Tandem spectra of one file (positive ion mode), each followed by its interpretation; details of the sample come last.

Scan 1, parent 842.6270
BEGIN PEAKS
184.0736 / 100 <C5H15NO4P+>
END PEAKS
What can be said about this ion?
Probably PS O-41:3, C47H88NO9P, as [M+H]+.

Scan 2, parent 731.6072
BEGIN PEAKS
184.0735 / 100 <C5H15NO4P+>
END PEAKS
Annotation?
The ion is C41H84N2O6P+. Class: Sphingolipids.

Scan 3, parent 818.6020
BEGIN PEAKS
184.0735 / 100 <C5H15NO4P+>
END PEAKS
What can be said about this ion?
[M+NH4]+ of C43H81N2O9P; a weak lead is SM(d18:1/PGF2alpha), CCCCCCCCCCCCCC=CC(O)C(COP(=O)([O-])OCC[N+](C)(C)C)NC(=O)CCCC=CCC1C(O)CC(O)C1C=CC(O)CCCCC or something close to it.
Candidates for C43H81N2O9P [M+NH4]+, with the chance of each: SM(d18:1/PGF2alpha), CCCCCCCCCCCCCC=CC(O)C(COP(=O)([O-])OCC[N+](C)(C)C)NC(=O)CCCC=CCC1C(O)CC(O)C1C=CC(O)CCCCC, p=0.13 | not listed, p=0.87

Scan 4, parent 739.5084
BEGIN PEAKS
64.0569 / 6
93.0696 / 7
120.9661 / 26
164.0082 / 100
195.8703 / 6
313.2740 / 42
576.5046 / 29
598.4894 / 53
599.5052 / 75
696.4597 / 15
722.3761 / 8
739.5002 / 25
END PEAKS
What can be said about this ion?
Probably PE 34:2, C39H74NO8P, as [M+Na]+. The selected precursor is its M+1 isotope peak.

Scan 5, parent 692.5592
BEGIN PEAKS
184.0734 / 100 <C5H15NO4P+>
END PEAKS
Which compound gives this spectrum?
Lipid PC O-30:0 (C38H78NO7P, [M+H]+); chains and positions are not fixed. This scan alone may not settle the call.

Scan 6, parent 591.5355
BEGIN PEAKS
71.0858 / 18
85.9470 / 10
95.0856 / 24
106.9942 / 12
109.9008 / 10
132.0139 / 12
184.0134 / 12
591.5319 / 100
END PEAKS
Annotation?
Best ion formula, uncertain: C38H71O4+.

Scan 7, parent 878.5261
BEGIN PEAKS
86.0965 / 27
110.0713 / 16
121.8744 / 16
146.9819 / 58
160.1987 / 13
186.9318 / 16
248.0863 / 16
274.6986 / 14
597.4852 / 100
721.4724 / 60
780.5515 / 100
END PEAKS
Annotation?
Precursor loses H3PO4 to 780.5515. Low-mass fragments fit 110.0713 C5H8N3+, 86.0965 C5H12N+. Possible markers: 110.0713 (histidine immonium), 86.0965 (leucine or isoleucine immonium). Formula: undetermined. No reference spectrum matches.

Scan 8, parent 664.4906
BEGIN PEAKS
51.3067 / 5
56.4099 / 5
59.7226 / 5
70.9557 / 5
80.2036 / 7
81.2756 / 6
95.0859 / 7 <C7H11+>
119.4249 / 7
296.5997 / 7
523.4716 / 100 <C33H63O4+>
END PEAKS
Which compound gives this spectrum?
Best ion formula, uncertain: C35H71NO8P+. Class: Glycerophospholipids.

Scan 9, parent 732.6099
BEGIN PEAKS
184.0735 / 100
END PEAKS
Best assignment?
The ion is C41H84N2O6P+. Class: Sphingolipids. The selected precursor is its M+1 isotope peak.

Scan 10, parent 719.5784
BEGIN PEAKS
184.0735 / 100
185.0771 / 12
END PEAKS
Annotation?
Lipid PC O-32:1 (C40H80NO7P, [M+H]+); chains and positions are not fixed. The selected precursor is its M+1 isotope peak.

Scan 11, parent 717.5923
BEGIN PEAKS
184.0734 / 100 <C5H15NO4P+>
END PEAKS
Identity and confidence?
Ion C40H82N2O6P+, likely [M+H]+ of C40H81N2O6P; structure open. Class: Sphingolipids.

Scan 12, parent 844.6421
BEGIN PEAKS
72.8940 / 4
184.0735 / 100 <C5H15NO4P+>
363.0479 / 5
397.3032 / 6
559.9224 / 5
640.3851 / 6
702.4321 / 6
END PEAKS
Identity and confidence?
Probably PS O-41:2, C47H90NO9P, as [M+H]+.

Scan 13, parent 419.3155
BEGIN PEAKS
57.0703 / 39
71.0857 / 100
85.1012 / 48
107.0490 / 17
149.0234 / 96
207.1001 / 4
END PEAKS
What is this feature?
Candidate ion formulas, none certain: C26H43O4+ (76% of fragment height). Under C26H43O4+: fragments: 149.0234 C8H5O3+, 107.0490 C7H7O+, 85.1012 C6H13+, 71.0857 C5H11+, 57.0703 C4H9+. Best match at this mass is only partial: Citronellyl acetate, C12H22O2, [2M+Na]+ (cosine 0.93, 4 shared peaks).

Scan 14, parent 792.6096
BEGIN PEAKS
184.0734 / 100 <C5H15NO4P+>
185.0763 / 11
603.5365 / 33
651.5258 / 34
END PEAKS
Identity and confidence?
A weak lead: PS O-37:0, C43H86NO9P, [M+H]+.

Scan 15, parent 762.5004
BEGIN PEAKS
120.9663 / 5
164.0086 / 13 <C2H8NNaO4P+>
184.0734 / 100
185.0771 / 23
186.0780 / 18
187.0815 / 4
577.5187 / 16
621.4854 / 22 <C39H66NaO4+>
719.4571 / 6
END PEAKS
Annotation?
Best ion formula, uncertain: C41H74NNaO8P+. Class: Glycerophospholipids.

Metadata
Species: Homo sapiens
Acquired on: Thermo Q Exactive Orbitrap
Strain: LNCaP AI
Material: LNCaP AI cells
Method: positive polarity, reversed-phase C18
Extract: butanol-methanol (1:1)
Sample: chromatography: Reversed phase; Acquity CSH C18 (100 x 2.1mm, 1.7um)
Title: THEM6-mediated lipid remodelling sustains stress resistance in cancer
